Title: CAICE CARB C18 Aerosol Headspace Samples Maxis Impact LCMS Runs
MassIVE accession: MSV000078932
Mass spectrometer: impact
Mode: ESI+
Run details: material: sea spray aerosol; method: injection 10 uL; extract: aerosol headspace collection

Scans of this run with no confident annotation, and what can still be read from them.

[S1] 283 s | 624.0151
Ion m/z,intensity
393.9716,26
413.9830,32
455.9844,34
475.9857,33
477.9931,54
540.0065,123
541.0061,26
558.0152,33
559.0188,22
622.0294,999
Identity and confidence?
Likely inorganic or metal-containing ion. This scan alone may not settle the call. Confidence 0.70.

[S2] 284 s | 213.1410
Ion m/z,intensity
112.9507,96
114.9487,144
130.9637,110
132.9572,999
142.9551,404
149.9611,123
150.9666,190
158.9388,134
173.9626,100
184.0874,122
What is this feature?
Unassigned.

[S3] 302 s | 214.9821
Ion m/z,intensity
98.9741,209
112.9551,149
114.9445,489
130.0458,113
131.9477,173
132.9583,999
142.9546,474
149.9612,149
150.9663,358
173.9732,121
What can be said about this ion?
Likely inorganic or metal-containing ion. This scan alone may not settle the call. Confidence 0.78.

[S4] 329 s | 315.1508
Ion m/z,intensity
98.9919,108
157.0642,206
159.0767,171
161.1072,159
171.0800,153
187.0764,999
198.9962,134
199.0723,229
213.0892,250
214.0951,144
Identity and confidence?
Unassigned.

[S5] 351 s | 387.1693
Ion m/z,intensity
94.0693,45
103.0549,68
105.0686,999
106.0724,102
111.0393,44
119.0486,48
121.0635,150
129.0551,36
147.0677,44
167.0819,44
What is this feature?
Candidate ion formulas, none certain: C21H24FN2O4+, score 0.12.

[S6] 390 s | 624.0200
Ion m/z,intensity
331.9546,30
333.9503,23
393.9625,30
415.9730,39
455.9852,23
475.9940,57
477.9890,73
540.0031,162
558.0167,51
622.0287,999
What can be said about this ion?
Likely inorganic or metal-containing ion. Confidence 0.80.

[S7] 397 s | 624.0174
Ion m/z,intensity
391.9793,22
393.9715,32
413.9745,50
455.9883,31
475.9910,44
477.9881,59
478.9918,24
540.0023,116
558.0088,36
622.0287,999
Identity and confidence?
Likely inorganic or metal-containing ion. This scan alone may not settle the call. Confidence 0.78.

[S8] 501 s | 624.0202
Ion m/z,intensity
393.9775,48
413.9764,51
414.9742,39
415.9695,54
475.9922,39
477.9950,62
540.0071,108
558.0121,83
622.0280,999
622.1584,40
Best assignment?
Likely inorganic or metal-containing ion. This scan alone may not settle the call. Confidence 0.72.

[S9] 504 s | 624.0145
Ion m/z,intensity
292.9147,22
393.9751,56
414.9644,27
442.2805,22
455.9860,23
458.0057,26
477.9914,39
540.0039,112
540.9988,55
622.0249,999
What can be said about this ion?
Likely inorganic or metal-containing ion. This scan alone may not settle the call. Confidence 0.56.

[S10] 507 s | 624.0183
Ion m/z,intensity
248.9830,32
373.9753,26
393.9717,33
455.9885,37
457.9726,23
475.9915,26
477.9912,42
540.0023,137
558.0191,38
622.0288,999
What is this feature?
Likely inorganic or metal-containing ion. This scan alone may not settle the call. Confidence 0.75.

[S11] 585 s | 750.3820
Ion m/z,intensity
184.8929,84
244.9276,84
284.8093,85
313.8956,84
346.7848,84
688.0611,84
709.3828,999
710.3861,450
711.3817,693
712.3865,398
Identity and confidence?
Candidate ion formulas, none certain: C42H56NO11+, score 0.18.

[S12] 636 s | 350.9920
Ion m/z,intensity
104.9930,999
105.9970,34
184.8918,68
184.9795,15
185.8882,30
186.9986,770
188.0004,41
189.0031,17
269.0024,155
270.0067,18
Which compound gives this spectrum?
Candidate ion formulas, none certain: C11H12O9PS+, score 0.46.

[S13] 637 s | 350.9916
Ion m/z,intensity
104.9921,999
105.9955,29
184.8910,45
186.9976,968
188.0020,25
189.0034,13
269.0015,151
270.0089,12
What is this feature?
Candidate ion formulas, none certain: C9H7N2O13+, score 0.13.

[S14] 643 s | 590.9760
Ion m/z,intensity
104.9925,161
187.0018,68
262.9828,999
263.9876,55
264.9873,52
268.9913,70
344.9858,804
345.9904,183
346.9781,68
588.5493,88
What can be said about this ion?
Likely inorganic or metal-containing ion. Confidence 0.80.

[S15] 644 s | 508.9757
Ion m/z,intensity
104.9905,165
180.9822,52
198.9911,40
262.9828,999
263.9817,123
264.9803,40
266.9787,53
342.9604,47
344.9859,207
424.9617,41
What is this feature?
Likely inorganic or metal-containing ion. Confidence 0.80.

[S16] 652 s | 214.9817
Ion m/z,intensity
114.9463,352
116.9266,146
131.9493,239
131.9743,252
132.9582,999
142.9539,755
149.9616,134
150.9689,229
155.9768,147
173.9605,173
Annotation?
Likely inorganic or metal-containing ion. Confidence 0.80.

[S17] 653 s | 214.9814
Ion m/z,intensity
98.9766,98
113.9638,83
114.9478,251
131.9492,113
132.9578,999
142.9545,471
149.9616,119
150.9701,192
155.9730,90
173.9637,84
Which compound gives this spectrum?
Likely inorganic or metal-containing ion. Confidence 0.80.
